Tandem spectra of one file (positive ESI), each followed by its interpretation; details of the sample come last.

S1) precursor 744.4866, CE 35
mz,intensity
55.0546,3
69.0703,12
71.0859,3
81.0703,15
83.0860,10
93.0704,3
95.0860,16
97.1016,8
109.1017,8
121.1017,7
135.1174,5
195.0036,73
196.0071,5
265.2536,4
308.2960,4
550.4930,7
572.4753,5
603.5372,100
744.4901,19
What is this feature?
Ion formula probably C38H73NaO10P+. The spectrum may be mixed. Retention 617 s.

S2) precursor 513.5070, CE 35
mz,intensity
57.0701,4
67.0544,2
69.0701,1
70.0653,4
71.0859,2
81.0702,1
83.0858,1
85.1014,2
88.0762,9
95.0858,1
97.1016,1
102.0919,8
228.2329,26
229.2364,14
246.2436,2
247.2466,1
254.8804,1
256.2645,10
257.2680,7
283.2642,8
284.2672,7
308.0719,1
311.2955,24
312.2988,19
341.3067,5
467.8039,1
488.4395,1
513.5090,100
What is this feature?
Composition C32H66NO3+; not identified further. The selected precursor is its M+1 isotope peak. Retention 617 s.

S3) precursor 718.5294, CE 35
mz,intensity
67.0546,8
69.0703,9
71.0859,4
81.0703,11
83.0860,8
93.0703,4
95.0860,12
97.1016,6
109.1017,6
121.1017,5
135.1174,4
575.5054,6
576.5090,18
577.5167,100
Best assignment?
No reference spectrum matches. No confident formula. Fragments with one fitting formula: 109.1017 C8H13+, 97.1016 C7H13+, 95.0860 C7H11+, 83.0860 C6H11+, 81.0703 C6H9+, 69.0703 C5H9+, 67.0546 C5H7+. Retention 618 s.

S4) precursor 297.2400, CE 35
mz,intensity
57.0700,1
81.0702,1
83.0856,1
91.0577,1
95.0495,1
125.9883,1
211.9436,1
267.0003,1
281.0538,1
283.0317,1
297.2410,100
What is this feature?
Likely siloxane background ion. A better scan would help confirm this. Retention 618 s.

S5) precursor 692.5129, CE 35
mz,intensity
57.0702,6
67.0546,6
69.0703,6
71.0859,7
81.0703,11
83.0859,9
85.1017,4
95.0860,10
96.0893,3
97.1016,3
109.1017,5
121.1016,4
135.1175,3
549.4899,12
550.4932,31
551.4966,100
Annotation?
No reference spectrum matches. No confident formula. Losses from the precursor: C2H8NO4P to 551.4966. Fragments with one fitting formula: 95.0860 C7H11+, 83.0859 C6H11+, 81.0703 C6H9+, 71.0859 C5H11+, 69.0703 C5H9+, 67.0546 C5H7+, 57.0702 C4H9+. Retention 619 s.

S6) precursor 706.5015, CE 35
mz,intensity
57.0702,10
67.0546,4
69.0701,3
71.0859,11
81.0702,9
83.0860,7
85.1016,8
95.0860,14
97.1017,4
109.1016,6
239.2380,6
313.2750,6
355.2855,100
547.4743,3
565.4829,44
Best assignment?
Ion formula probably C37H73NO9P+. Likely class: Glycerophospholipids. Retention 619 s.
Annotated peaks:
57.0702 C4H9+
71.0859 C5H11+
81.0702 C6H9+
83.0860 C6H11+
85.1016 C6H13+
95.0860 C7H11+
109.1016 C8H13+
239.2380 C16H31O+
313.2750 C19H37O3+
355.2855 C21H39O4+

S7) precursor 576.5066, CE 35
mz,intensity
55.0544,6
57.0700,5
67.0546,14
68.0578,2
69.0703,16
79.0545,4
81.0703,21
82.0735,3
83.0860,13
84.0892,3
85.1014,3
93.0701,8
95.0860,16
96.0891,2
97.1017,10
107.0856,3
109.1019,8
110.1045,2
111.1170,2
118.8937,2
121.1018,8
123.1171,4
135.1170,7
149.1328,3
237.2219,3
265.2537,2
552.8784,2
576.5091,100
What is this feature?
Ion formula probably C37H67O4+. Retention 619 s.

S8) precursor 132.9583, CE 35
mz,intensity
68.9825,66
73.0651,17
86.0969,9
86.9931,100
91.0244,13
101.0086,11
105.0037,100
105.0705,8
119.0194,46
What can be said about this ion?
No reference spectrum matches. No confident formula. The spectrum may be mixed. Retention 619 s.

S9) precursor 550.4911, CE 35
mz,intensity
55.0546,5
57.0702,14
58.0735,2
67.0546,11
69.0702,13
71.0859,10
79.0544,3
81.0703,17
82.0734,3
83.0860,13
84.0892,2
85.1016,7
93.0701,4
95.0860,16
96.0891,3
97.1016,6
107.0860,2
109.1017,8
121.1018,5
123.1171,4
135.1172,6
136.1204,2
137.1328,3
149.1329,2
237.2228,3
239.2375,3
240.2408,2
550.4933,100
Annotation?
Ion formula probably C35H65O4+. Retention 621 s.

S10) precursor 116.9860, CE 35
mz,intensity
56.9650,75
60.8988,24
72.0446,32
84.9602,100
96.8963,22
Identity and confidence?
Likely inorganic or metal-containing ion. Retention 621 s.

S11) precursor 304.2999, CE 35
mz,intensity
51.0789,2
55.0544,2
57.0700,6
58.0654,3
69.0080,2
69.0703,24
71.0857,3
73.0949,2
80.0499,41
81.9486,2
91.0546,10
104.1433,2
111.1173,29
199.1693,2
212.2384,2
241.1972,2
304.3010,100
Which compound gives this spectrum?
Likely Cetylpyridinium, CCCCCCCCCCCCCCCC[n+]1ccccc1 or a close isomer (C21H38N, [M]+). Likely class: Pyridines and derivatives. Retention 621 s.
Annotated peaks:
55.0544 C4H7+
57.0700 C4H9+
58.0654 C3H8N+
69.0703 C5H9+
71.0857 C5H11+
80.0499 C5H6N+
91.0546 C7H7+
111.1173 C8H15+
212.2384 C14H30N+
304.3010 C21H38N+ (precursor)
Structure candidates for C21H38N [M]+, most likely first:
81% Cetylpyridinium, CCCCCCCCCCCCCCCC[n+]1ccccc1
3% Benzododecinium, CCCCCCCCCCCC[N+](C)(C)Cc1ccccc1
16% something else

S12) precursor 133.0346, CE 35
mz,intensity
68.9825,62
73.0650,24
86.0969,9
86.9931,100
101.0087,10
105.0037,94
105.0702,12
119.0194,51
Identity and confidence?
Reads as magnesium adduct ion (MgC3H9O4+). The spectrum may be mixed. Retention 622 s.

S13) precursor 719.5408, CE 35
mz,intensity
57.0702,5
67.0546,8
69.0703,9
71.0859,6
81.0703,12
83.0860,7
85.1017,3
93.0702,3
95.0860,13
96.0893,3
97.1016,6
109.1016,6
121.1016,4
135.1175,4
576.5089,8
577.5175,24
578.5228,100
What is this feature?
Ion formula probably C39H77NO8P+. The selected precursor is its M+1 isotope peak. Retention 622 s.

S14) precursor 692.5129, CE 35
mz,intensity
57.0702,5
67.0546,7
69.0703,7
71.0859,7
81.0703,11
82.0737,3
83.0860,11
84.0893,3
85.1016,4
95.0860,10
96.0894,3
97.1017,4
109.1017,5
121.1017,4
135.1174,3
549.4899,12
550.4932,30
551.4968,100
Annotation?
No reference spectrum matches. No confident formula. Losses from the precursor: C2H8NO4P to 551.4968. Fragments with one fitting formula: 95.0860 C7H11+, 83.0860 C6H11+, 81.0703 C6H9+, 71.0859 C5H11+, 69.0703 C5H9+, 67.0546 C5H7+, 57.0702 C4H9+. Retention 624 s.

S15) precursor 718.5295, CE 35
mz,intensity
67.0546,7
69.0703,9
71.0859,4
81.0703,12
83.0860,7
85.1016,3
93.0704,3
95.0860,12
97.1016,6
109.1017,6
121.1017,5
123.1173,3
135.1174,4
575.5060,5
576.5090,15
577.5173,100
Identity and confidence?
Ion formula probably C39H75NO8P+. The selected precursor is its M+2 isotope peak. The spectrum may be mixed. Retention 624 s.

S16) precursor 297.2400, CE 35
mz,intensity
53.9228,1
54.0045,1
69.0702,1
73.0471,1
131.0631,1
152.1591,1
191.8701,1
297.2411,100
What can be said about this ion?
Composition C16H34NaO3+; not identified further. This ion alone may not settle the call. Retention 624 s.

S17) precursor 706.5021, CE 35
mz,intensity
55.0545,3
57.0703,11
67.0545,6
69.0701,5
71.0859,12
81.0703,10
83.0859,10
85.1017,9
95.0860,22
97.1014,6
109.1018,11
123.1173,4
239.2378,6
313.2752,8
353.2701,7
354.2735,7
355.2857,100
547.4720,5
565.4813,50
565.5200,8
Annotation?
Ion formula probably C37H73NO9P+. Retention 624 s.
Annotated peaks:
57.0703 C4H9+
67.0545 C5H7+
69.0701 C5H9+
71.0859 C5H11+
81.0703 C6H9+
83.0859 C6H11+
85.1017 C6H13+
95.0860 C7H11+
97.1014 C7H13+
109.1018 C8H13+
239.2378 C16H31O+
313.2752 C19H37O3+
353.2701 C21H37O4+
355.2857 C21H39O4+
565.5200 C36H69O4+

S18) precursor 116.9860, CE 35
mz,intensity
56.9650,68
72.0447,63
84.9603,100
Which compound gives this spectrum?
Likely inorganic or metal-containing ion. A better scan would help confirm this. Retention 626 s.

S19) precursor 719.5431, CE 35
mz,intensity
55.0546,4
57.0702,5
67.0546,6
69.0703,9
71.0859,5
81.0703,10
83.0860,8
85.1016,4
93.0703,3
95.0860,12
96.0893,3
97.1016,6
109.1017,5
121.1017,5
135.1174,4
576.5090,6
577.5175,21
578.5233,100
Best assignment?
Ion formula probably C39H77NO8P+. Likely class: Glycerophospholipids. The selected precursor is its M+1 isotope peak. Retention 627 s.

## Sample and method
Source: Vibrio cholerae
Mass spectrometer: Thermo Fusion Orbitrap
Study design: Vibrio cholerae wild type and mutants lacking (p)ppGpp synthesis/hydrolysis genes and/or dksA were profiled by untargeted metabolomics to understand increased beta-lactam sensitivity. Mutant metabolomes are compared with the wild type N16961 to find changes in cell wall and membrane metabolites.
This injection: method: rp pos; strain: N16961 background; material: bacterial cells; factor: mutanat; sample source: Bacterial origin
Project: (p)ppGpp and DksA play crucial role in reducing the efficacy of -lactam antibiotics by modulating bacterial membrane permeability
